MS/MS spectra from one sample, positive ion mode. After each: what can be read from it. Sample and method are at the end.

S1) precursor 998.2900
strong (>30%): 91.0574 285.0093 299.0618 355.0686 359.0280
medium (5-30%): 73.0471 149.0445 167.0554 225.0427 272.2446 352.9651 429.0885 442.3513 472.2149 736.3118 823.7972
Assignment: Reads as siloxane background ion. Estimated probability 0.95. Elutes at 645 s.

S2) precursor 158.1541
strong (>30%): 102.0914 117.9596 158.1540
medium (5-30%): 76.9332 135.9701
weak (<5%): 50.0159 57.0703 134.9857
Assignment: C9H20NO+; most likely C9H19NO as [M+H]+. No structure assigned. Elutes at 612 s.

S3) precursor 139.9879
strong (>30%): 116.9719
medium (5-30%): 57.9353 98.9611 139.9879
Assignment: Reads as inorganic or metal-containing ion. Estimated probability 0.80. Elutes at 646 s.

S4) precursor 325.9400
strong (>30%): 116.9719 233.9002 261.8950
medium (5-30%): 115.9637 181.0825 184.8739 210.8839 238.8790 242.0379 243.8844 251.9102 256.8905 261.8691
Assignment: Reads as inorganic or metal-containing ion. Estimated probability 0.80. Elutes at 638 s.

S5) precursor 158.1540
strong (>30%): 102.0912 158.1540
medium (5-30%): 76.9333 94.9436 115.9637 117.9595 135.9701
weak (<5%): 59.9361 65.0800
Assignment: C9H20NO+; most likely C9H19NO as [M+H]+. No structure assigned. Elutes at 647 s.

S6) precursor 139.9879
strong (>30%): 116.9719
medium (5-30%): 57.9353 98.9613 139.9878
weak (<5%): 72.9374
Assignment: Reads as inorganic or metal-containing ion. Estimated probability 0.80. Elutes at 615 s.

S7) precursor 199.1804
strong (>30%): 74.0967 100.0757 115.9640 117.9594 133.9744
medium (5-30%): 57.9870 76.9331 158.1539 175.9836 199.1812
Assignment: C11H23N2O+; most likely C11H22N2O as [M+H]+. No structure assigned. Elutes at 649 s.

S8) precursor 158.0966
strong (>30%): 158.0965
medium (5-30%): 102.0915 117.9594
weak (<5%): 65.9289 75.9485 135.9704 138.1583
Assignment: Reads as inorganic or metal-containing ion. This scan alone may not settle the call. Estimated probability 0.76. Elutes at 638 s.

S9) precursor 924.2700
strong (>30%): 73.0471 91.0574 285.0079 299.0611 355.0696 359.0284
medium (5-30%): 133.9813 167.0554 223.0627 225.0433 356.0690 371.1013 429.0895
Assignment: Reads as siloxane background ion. Estimated probability 0.95. Elutes at 614 s.

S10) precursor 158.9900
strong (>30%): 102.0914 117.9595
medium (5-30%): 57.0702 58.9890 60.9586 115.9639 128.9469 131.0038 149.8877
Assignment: Reads as inorganic or metal-containing ion. Estimated probability 0.80. Elutes at 667 s.

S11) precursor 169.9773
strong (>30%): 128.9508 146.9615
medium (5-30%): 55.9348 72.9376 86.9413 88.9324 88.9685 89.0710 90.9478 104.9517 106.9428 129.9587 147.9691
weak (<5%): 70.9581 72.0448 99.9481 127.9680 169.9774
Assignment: Reads as inorganic or metal-containing ion. Estimated probability 0.80. Elutes at 636 s.

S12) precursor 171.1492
strong (>30%): 72.0446 [C3H6NO+ loss of C6H13N] 72.9375 89.0710 [C3H9N2O+ loss of C6H10] 171.1492 [precursor]
medium (5-30%): 83.0856 [C6H11+ loss of C3H8N2O] 88.9323 90.9475 116.9720 147.9694
weak (<5%): 95.8955 144.0161 165.1542
Assignment: Tentatively 3-Cyclohexyl-1,1-dimethylurea, CN(C)C(=O)NC1CCCCC1 (C9H18N2O, [M+H]+). Estimated probability 0.58. Elutes at 670 s.
Structure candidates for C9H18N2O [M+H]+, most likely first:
  3-Cyclohexyl-1,1-dimethylurea, CN(C)C(=O)NC1CCCCC1 0.58
  none of these 0.42

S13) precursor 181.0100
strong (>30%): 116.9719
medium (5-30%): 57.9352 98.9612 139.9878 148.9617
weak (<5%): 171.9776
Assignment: Reads as inorganic or metal-containing ion. Estimated probability 0.80. Elutes at 661 s.

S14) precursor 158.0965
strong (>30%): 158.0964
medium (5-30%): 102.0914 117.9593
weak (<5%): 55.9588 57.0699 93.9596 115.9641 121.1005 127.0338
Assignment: Reads as inorganic or metal-containing ion. This scan alone may not settle the call. Estimated probability 0.77. Elutes at 669 s.

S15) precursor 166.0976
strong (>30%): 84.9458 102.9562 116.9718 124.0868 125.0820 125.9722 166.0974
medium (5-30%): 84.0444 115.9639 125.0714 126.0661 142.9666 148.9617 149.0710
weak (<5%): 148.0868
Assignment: Composition C8H12N3O+; not identified further. This scan alone may not settle the call. Much of the strong signal is not assigned to this ion. Elutes at 674 s.

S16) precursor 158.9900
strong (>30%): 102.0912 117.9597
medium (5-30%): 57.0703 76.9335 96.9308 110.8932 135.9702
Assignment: Reads as inorganic or metal-containing ion. Estimated probability 0.80. Elutes at 627 s.

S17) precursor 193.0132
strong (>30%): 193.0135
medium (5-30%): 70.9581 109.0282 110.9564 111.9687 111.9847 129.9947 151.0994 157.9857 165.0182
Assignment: C9H5O5+; most likely C9H4O5 as [M+H]+. No structure assigned. Elutes at 612 s.

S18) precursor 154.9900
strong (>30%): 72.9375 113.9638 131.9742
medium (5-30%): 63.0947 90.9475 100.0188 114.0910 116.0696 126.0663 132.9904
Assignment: Reads as inorganic or metal-containing ion. Estimated probability 0.80. Elutes at 642 s.

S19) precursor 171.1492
strong (>30%): 72.0446 [C3H6NO+ loss of C6H13N] 72.9373 89.0709 [C3H9N2O+ loss of C6H10] 171.1490 [precursor]
medium (5-30%): 55.0547 [C4H7+ loss of C5H12N2O] 83.0858 [C6H11+ loss of C3H8N2O] 90.9476 116.9717 129.9583 147.9687
weak (<5%): 88.9318 99.9483 106.9427 127.8662
Assignment: Tentatively 3-Cyclohexyl-1,1-dimethylurea, CN(C)C(=O)NC1CCCCC1 (C9H18N2O, [M+H]+). Estimated probability 0.58. Elutes at 640 s.
Structure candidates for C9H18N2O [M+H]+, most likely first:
  3-Cyclohexyl-1,1-dimethylurea, CN(C)C(=O)NC1CCCCC1 0.58
  none of these 0.42

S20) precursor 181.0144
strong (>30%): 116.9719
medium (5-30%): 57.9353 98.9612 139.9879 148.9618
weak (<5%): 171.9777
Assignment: Reads as inorganic or metal-containing ion. Estimated probability 0.80. Elutes at 631 s.

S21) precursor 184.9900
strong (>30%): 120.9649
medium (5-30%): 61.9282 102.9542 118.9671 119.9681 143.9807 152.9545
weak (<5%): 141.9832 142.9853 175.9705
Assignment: Reads as inorganic or metal-containing ion. Estimated probability 0.80. Elutes at 658 s.

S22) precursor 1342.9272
strong (>30%): 439.2037 495.2672 551.3290
medium (5-30%): 57.0703 [C4H9+ (piece *C(C)(C)C)] 134.8899 165.8087 211.9601 274.2678 383.1427 [C29H19O+] 496.2701 607.3910 663.4521 976.7042
Assignment: [2M+NH4]+ of C42H63O4P, probably Tris(2,4-di-tert-butylphenyl)phosphate, CC(C)(C)c1ccc(OP(=O)(Oc2ccc(C(C)(C)C)cc2C(C)(C)C)Oc2ccc(C(C)(C)C)cc2C(C)(C)C)c(C(C)(C)C)c1. Likely class: Organic phosphoric acids and derivatives. Another ion of the same compound would help confirm this. Estimated probability 0.77. Elutes at 636 s.

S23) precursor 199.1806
strong (>30%): 74.0967 [C4H12N+ loss of C7H11NO] 100.0758 [C5H10NO+ loss of C6H13N] 115.9641 117.9593 158.1538 [C9H20NO+ loss of C2H3N] 199.1806 [precursor]
medium (5-30%): 72.0448 [C3H6NO+ loss of C8H17N] 76.9333 133.9747 135.9700 181.1577
weak (<5%): 59.9371 71.0526 71.0899 171.1491 [C9H19N2O+ loss of C2H4]
Assignment: Tentative composition C11H23N2O+. Likely class: Organic carbonic acids and derivatives. Estimated probability 0.77. Elutes at 618 s.

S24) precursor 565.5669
strong (>30%): 281.2946 [C18H37N2+] 282.2786 [C18H36NO+] 310.3093 [C20H40NO+]
medium (5-30%): 283.2820 299.3052 [C18H39N2O+] 309.3252 [C20H41N2+] 311.3140 327.3366 [C20H43N2O+]
weak (<5%): 328.3403 565.5665 [precursor]
Assignment: [M+H]+ of C36H72N2O2; probably N-[2-(hexadecanoylamino)ethyl]octadecanamide, CCCCCCCCCCCCCCCCCC(=O)NCCNC(=O)CCCCCCCCCCCCCCC or a near isomer. Likely class: Fatty Acyls. Estimated probability 0.73. Elutes at 641 s.
Structure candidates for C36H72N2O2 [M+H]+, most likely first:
  N-[2-(hexadecanoylamino)ethyl]octadecanamide, CCCCCCCCCCCCCCCCCC(=O)NCCNC(=O)CCCCCCCCCCCCCCC 0.73
  none of these 0.27

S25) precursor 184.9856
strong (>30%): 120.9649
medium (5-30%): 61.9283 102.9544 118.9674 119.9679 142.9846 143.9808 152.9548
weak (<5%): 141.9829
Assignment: Reads as inorganic or metal-containing ion. Estimated probability 0.80. Elutes at 628 s.

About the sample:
Acquired on: Q Exactive
Study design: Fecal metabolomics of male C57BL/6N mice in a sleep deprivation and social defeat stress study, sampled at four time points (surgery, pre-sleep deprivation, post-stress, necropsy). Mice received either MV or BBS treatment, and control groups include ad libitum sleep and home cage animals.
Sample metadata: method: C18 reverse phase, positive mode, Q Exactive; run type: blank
Study: ONR Primary - Stool
